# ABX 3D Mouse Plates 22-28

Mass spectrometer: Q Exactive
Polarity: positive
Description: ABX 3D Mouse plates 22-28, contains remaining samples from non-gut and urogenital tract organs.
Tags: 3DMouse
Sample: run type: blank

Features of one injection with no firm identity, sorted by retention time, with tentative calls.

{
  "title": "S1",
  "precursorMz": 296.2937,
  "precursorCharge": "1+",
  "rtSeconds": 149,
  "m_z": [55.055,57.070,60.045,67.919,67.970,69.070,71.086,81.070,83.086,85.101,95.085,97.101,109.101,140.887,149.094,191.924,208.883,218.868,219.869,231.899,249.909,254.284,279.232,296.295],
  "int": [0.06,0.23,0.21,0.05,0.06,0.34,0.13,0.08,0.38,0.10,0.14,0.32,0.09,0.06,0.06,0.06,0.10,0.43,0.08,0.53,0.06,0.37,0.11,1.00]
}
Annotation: Losses from the precursor: C2H2O to 254.284.

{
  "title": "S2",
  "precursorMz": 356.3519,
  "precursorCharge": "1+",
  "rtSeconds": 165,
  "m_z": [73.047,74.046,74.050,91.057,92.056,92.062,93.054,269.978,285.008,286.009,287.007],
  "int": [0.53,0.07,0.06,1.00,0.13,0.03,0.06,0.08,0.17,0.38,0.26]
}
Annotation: The ion is C22H46NO2+. Much of the strong signal is not assigned to this ion.

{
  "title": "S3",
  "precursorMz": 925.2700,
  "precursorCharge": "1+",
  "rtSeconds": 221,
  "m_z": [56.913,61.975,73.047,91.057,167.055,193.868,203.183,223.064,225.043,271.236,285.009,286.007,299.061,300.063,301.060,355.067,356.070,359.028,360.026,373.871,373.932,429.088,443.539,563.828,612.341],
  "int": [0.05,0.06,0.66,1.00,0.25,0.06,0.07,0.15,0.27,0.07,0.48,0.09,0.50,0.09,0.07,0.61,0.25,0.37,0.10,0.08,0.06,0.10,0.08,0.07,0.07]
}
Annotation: Likely siloxane background ion. Confidence 0.95.

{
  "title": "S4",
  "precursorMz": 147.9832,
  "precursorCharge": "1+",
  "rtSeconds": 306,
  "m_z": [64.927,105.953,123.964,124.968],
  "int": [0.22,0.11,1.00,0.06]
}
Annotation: Likely inorganic or metal-containing ion. Confidence 0.80.

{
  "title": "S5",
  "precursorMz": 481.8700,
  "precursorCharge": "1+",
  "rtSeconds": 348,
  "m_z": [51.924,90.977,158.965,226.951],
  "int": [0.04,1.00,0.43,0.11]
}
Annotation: Likely inorganic or metal-containing ion. Confidence 0.80.

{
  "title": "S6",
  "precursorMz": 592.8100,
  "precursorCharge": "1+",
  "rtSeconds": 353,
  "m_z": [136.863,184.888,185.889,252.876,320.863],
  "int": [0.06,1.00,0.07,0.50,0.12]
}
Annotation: Likely inorganic or metal-containing ion. Confidence 0.80.

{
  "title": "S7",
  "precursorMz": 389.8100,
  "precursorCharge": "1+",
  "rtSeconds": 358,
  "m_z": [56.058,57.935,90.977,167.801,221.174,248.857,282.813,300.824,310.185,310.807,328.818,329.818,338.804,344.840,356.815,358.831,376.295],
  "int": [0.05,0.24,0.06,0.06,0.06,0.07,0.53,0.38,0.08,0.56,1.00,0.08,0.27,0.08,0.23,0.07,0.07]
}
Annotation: Likely inorganic or metal-containing ion. Confidence 0.80.

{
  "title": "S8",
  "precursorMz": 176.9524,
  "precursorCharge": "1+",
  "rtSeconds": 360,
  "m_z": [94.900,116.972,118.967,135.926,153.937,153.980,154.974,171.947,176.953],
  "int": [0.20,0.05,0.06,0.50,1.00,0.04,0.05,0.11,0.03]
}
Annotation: Likely inorganic or metal-containing ion. Confidence 0.80.

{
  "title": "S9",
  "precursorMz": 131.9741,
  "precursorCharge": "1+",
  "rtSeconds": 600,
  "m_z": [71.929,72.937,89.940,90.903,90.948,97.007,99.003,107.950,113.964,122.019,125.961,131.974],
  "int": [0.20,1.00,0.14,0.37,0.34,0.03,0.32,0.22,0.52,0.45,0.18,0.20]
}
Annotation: Likely inorganic or metal-containing ion. Confidence 0.80.

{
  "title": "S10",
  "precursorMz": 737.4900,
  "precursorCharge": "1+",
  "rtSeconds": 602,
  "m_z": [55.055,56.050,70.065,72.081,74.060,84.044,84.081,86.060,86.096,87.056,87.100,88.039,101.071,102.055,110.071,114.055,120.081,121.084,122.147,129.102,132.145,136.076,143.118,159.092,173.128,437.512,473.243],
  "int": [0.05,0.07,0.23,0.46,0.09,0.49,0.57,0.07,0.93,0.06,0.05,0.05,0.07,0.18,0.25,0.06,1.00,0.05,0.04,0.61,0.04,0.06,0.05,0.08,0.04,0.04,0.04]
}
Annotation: No annotation.

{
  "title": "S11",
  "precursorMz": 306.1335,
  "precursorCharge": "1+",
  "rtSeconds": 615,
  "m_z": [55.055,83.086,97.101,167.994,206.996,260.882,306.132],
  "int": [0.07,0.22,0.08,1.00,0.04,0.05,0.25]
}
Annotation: Tentative composition C17H24NS2+. Confidence 0.51.
Peak assignments: 55.055 C4H7+; 83.086 C6H11+; 97.101 C7H13+; 167.994 C7H6NS2+; 306.132 C17H24NS2+ precursor

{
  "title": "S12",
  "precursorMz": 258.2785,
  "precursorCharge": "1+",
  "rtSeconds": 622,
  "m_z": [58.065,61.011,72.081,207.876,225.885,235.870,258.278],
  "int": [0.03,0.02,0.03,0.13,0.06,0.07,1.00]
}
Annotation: Tentative composition C16H36NO+.

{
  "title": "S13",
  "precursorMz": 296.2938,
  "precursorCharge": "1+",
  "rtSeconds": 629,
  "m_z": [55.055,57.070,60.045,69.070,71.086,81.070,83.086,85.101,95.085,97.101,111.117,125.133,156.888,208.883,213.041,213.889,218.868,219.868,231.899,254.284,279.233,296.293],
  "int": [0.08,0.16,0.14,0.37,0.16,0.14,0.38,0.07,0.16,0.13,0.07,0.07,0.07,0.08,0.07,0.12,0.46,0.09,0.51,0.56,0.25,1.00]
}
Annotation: The ion is C19H38NO+. This scan alone may not settle the call. Confidence 0.92.
Peak assignments: 55.055 C4H7+; 57.070 C4H9+; 60.045 C2H6NO+; 69.070 C5H9+; 71.086 C5H11+; 81.070 C6H9+; 83.086 C6H11+; 85.101 C6H13+; 95.085 C7H11+; 97.101 C7H13+; 111.117 C8H15+; 254.284 C17H36N+ loss of C2H2O; 296.293 C19H38NO+ precursor

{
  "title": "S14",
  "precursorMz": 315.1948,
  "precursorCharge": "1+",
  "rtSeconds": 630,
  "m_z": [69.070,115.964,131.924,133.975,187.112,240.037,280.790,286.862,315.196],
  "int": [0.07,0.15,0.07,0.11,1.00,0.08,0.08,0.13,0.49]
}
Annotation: Tentative composition C20H27O3+. Confidence 0.88.
Peak assignments: 69.070 C5H9+; 187.112 C13H15O+; 315.196 C20H27O3+ precursor
Structure candidates for C20H26O3 [M+H]+, most likely first: CC(C)c1ccc2c(c1)C(=O)CC1C(C)(C(=O)O)CCCC21C (20%); CCC1(CC=C2CCCc3cc(OC)ccc32)C(=O)CCC1O (5%); CCc1c(C)ccc2c1C(=O)CC1C(C)(C(=O)O)CCCC21C (4%); not listed (71%)

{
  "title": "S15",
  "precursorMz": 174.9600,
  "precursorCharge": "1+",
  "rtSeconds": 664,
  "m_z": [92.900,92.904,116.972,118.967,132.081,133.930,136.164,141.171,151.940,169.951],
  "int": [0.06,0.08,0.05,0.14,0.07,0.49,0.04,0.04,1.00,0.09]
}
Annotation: Likely inorganic or metal-containing ion. Confidence 0.80.

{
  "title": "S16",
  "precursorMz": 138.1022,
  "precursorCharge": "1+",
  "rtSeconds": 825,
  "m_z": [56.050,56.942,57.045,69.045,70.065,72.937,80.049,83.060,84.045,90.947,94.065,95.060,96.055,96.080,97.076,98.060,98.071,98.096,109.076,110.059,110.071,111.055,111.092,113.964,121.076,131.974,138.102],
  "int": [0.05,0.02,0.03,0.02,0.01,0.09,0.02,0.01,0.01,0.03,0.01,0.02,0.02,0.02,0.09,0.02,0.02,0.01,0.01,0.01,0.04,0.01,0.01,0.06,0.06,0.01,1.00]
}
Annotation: The ion is C7H12N3+. Confidence 1.00.
Peak assignments: 56.050 C3H6N+ loss of C4H6N2; 57.045 C2H5N2+ loss of C5H7N; 69.045 C3H5N2+ loss of C4H7N; 70.065 C4H8N+ loss of C3H4N2; 80.049 C5H6N+ loss of C2H6N2; 83.060 C4H7N2+ loss of C3H5N; 94.065 C6H8N+ loss of CH4N2; 95.060 C5H7N2+ loss of C2H5N; 96.055 C4H6N3+ loss of C3H6; 96.080 C6H10N+ loss of CH2N2; 97.076 C5H9N2+ loss of C2H3N; 98.071 C4H8N3+ loss of C3H4; 98.096 C6H12N+ loss of CN2; 109.076 C6H9N2+ loss of CH3N; 110.071 C5H8N3+ loss of C2H4; 111.092 C6H11N2+ loss of HCN; 121.076 C7H9N2+ loss of NH3; 138.102 C7H12N3+ precursor

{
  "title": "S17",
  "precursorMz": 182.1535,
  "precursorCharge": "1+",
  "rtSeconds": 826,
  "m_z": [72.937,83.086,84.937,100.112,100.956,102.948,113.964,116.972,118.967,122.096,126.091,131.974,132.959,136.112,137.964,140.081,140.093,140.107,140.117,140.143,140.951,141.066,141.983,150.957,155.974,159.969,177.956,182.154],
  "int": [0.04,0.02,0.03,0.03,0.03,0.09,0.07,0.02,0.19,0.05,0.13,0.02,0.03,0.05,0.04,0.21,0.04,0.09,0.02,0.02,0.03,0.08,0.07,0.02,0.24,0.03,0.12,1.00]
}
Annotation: Tentative composition C11H20NO+.

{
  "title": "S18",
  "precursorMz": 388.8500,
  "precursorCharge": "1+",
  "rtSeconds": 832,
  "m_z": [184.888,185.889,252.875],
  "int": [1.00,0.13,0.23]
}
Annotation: Likely inorganic or metal-containing ion. Confidence 0.80.

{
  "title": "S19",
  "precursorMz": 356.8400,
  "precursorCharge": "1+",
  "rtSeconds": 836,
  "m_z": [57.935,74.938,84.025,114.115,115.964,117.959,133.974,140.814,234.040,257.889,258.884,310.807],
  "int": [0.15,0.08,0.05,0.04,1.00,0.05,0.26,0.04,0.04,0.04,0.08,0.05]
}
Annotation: Likely inorganic or metal-containing ion. Confidence 0.80.
